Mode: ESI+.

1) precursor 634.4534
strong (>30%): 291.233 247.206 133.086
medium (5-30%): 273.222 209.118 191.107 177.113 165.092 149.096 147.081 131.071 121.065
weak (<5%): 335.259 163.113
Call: [M+NH4]+ of C33H60O10; best candidate, uncertain: Nonoxynol-9, CCCCCCCCCc1ccc(OCCOCCOCCOCCOCCOCCOCCOCCOCCO)cc1. Class: Phenol ethers. Estimated probability 0.52. Retention 391 s.
Annotated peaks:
  121.065 C8H9O+
  131.071 C6H11O3+
  133.086 C6H13O3+
  147.081 C10H11O+
  149.096 C10H13O+
  165.092 C10H13O2+
  177.113 C8H17O4+
  191.107 C12H15O2+
  209.118 C12H17O3+
  247.206 C17H27O+
  273.222 C19H29O+
  291.233 C19H31O2+
  335.259 C21H35O3+
Possible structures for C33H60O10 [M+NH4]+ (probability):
  Nonoxynol-9, CCCCCCCCCc1ccc(OCCOCCOCCOCCOCCOCCOCCOCCOCCO)cc1, p=52%
  CCC(C)CCC(CC)c1ccc(OCCOCCOCCOCCOCCOCCOCCOCCOCCO)cc1, p=7%
  CCC(C)CC(C)(CC)c1ccc(OCCOCCOCCOCCOCCOCCOCCOCCOCCO)cc1, p=6%
  CCCCCCC(C)(C)c1ccc(OCCOCCOCCOCCOCCOCCOCCOCCOCCO)cc1, p=5%
  other, p=30%

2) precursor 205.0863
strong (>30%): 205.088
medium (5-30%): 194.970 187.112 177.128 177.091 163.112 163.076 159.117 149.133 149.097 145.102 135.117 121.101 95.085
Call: Ion formula probably C12H13O3+. A better scan would help confirm this. Retention 394 s.

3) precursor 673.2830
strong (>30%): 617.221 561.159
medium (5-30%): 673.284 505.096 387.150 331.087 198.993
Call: Mass differences fit C4H8 to 617.221. Tentative formulas, best first: C33H46NaO13+ (score 0.37, explains 94%). Retention 397 s.

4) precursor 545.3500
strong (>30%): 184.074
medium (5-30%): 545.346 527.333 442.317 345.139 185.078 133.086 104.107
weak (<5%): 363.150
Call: By mass alone: 133.086 C6H13O3+, 104.107 C5H14NO+. Retention 398 s.

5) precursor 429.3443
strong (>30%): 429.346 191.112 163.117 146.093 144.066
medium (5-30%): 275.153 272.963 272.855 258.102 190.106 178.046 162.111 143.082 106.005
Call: By mass alone: 146.093 C5H12N3O2+, 144.066 C6H10NO3+, 143.082 C6H11N2O2+. Retention 405 s.

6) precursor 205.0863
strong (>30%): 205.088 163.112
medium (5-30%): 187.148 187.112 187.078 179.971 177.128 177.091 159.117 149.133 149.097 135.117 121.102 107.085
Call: Ion formula probably C12H13O3+. A better scan would help confirm this. Retention 406 s.

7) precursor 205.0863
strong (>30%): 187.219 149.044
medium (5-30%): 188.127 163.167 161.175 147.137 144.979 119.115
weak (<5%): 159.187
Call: Ion formula probably C12H13O3+. A better scan would help confirm this. Much of the strong signal is not assigned to this ion. Retention 407 s.

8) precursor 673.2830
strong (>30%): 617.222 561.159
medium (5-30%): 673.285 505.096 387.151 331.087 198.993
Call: Mass differences fit C4H8 to 617.222. Tentative formulas, best first: C33H46NaO13+ (score 0.44, explains 90%). Retention 408 s.

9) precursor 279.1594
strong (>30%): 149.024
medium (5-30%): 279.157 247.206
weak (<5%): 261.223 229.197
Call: Tentatively Dibutyl phthalate, CCCCOC(=O)c1ccccc1C(=O)OCCCC or a related isomer (C16H22O4, [M+H]+). Class: Benzene and substituted derivatives. Estimated probability 0.51. Retention 408 s.
Annotated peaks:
  149.024 C8H5O3+
  279.157 C16H23O4+ (precursor)
Possible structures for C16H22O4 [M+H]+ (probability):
  Dibutyl phthalate, CCCCOC(=O)c1ccccc1C(=O)OCCCC, p=51%
  Diisobutyl phthalate, CC(C)COC(=O)c1ccccc1C(=O)OCC(C)C, p=7%
  MEHP, CCCCC(CC)COC(=O)c1ccccc1C(=O)O, p=5%
  other, p=37%

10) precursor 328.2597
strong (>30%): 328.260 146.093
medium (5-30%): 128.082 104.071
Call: Likely formula C17H33N3O3 ([M+H]+, ion C17H34N3O3+). Estimated probability 0.82. Retention 409 s.
Annotated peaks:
  104.071 C4H10NO2+
  128.082 C5H10N3O+
  146.093 C5H12N3O2+
  328.260 C17H34N3O3+ (precursor)
Possible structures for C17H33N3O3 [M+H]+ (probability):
  CCCCCCCCCCCC(=O)NC(=N)N(C)CC(=O)OC (in silico), p=15%
  other, p=85%

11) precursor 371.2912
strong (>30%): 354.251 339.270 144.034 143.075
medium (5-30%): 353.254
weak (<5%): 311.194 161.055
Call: Ion formula C20H39N2O4+; adduct and structure open. A better scan would help confirm this. Much of the strong signal is not assigned to this ion. Retention 415 s.

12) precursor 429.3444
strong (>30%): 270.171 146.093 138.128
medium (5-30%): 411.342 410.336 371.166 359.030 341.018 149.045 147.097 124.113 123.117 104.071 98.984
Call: By mass alone: 149.045 C5H9O5+, 146.093 C5H12N3O2+, 138.128 C9H16N+, 123.117 C9H15+, 104.071 C4H10NO2+. Tentative formulas, best first: C22H45N4O4+ (score 0.21, explains 46%). Retention 415 s.

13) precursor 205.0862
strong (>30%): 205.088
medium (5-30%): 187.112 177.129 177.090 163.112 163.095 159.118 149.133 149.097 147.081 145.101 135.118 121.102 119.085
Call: Ion formula probably C12H13O3+. A better scan would help confirm this. Retention 417 s.

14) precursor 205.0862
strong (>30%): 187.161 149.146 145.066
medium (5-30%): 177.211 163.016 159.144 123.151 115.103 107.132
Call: Ion formula probably C12H13O3+. A better scan would help confirm this. Much of the strong signal is not assigned to this ion. Retention 417 s.

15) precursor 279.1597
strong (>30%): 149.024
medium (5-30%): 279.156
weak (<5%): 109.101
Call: Tentatively Dibutyl phthalate, CCCCOC(=O)c1ccccc1C(=O)OCCCC or a related isomer (C16H22O4, [M+H]+). Class: Benzene and substituted derivatives. Estimated probability 0.52. Retention 418 s.
Annotated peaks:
  149.024 C8H5O3+
Possible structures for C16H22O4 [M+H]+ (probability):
  Dibutyl phthalate, CCCCOC(=O)c1ccccc1C(=O)OCCCC, p=52%
  Diisobutyl phthalate, CC(C)COC(=O)c1ccccc1C(=O)OCC(C)C, p=7%
  MEHP, CCCCC(CC)COC(=O)c1ccccc1C(=O)O, p=5%
  other, p=36%

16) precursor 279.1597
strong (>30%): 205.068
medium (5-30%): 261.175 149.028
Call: Ion formula C16H23O4+; adduct and structure open. A better scan would help confirm this. Much of the strong signal is not assigned to this ion. Retention 419 s.

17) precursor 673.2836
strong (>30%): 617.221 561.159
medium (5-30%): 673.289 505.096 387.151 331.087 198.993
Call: Mass differences fit C4H8 to 617.221. Tentative formulas, best first: C33H46NaO13+ (score 0.58, explains 94%). If right, neutral C33H46O13, [M+Na]+. If C33H46NaO13+: fragment formulas: 617.221 C29H38NaO13+, 561.159 C25H30NaO13+, 505.096 C21H22NaO13+, 387.151 C14H27O12+, 331.087 C10H19O12+. Retention 419 s.

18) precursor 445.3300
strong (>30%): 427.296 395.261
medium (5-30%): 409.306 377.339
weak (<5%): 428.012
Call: Ion formula C28H45O4+; adduct and structure open. A better scan would help confirm this. Much of the strong signal is not assigned to this ion. Retention 422 s.

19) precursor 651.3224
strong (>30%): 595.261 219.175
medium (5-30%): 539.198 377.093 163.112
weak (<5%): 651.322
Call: Mass differences fit C4H8 to 595.261. Tentative formulas, best first: C30H51O15+ (score 0.87, explains 96%). If right, neutral C30H50O15, [M+H]+. If C30H51O15+: main product ions: 595.261 C26H43O15+, 539.198 C22H35O15+, 377.093 C11H21O14+, 219.175 C15H23O+, 163.112 C11H15O+. Retention 423 s.

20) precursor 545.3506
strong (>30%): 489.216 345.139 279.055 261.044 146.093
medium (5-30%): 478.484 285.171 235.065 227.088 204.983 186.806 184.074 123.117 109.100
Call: By mass alone: 146.093 C5H12N3O2+, 123.117 C9H15+. Retention 425 s.

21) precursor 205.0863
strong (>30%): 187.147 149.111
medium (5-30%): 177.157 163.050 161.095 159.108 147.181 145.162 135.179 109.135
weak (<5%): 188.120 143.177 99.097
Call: Ion formula probably C12H13O3+. A better scan would help confirm this. Much of the strong signal is not assigned to this ion. Retention 426 s.

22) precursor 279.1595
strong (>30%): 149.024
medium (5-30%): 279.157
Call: Tentatively Dibutyl phthalate, CCCCOC(=O)c1ccccc1C(=O)OCCCC or a related isomer (C16H22O4, [M+H]+). Class: Benzene and substituted derivatives. Estimated probability 0.51. Retention 428 s.
Annotated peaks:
  149.024 C8H5O3+
  279.157 C16H23O4+ (precursor)
Possible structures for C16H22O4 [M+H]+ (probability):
  Dibutyl phthalate, CCCCOC(=O)c1ccccc1C(=O)OCCCC, p=51%
  Diisobutyl phthalate, CC(C)COC(=O)c1ccccc1C(=O)OCC(C)C, p=7%
  MEHP, CCCCC(CC)COC(=O)c1ccccc1C(=O)O, p=5%
  other, p=37%

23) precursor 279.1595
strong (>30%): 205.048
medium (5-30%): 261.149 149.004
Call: Ion formula C16H23O4+; adduct and structure open. A better scan would help confirm this. Much of the strong signal is not assigned to this ion. Retention 428 s.

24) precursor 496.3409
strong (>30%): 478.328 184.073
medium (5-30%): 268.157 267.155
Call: Ion formula probably C24H51NO7P+. A better scan would help confirm this. Estimated probability 0.72. Retention 429 s.
Annotated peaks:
  184.073 C9H12O4+•

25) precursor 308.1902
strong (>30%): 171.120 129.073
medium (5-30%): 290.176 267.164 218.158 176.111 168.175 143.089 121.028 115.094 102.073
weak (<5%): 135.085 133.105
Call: Tentative formulas, best first: C14H30NO4S+ (score 0.62, explains 76%). If right, neutral C14H29NO4S, [M+H]+. If C14H30NO4S+: main product ions: 267.164 C12H27O4S+, 218.158 C11H24NOS+, 176.111 C8H18NOS+, 171.120 C10H19S+, 168.175 C11H22N+, 143.089 C8H15S+, 133.105 C7H17S+, 129.073 C7H13S+, 121.028 C7H5O2+. Retention 429 s.

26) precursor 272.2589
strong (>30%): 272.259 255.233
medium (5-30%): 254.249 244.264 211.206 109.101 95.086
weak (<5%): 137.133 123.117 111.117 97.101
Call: Likely formula C16H33NO2 ([M+H]+, ion C16H34NO2+). Class: Organonitrogen compounds. Estimated probability 0.99. Retention 430 s.
Annotated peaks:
  95.086 C7H11+
  97.101 C7H13+
  109.101 C8H13+
  111.117 C8H15+
  123.117 C9H15+
  137.133 C10H17+
  211.206 C14H27O+ (loss of C2H7NO)
  244.264 C15H34NO+ (loss of CO)
  254.249 C16H32NO+ (loss of H2O)
  255.233 C16H31O2+ (loss of NH3)
  272.259 C16H34NO2+ (precursor)
Possible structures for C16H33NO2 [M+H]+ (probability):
  Myristoyl Ethanolamide, CCCCCCCCCCCCCC(=O)NCCO, p=17%
  other, p=83%

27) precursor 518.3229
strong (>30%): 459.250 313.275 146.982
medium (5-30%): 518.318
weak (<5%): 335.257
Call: Tentatively the lipid LPC 16:0 (C24H50NO7P, [M+Na]+). Estimated probability 0.64. Retention 431 s.
Annotated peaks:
  146.982 C2H5NaO4P+
  313.275 C19H37O3+
  459.250 C21H41NaO7P+ (loss of C3H9N)
  518.318 C24H50NNaO7P+ (precursor)

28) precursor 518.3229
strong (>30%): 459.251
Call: Ion formula probably C24H50NNaO7P+. Estimated probability 0.81. Retention 432 s.
Annotated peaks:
  459.251 C21H41NaO7P+ (loss of C3H9N)

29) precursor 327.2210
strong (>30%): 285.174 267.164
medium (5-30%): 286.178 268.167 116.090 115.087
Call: Mass differences fit C3H6 to 285.174. By mass alone: 115.087 C5H11N2O+. Retention 432 s.

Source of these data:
Organism: Homo sapiens
Acquired on: LTQ Velos ETD
This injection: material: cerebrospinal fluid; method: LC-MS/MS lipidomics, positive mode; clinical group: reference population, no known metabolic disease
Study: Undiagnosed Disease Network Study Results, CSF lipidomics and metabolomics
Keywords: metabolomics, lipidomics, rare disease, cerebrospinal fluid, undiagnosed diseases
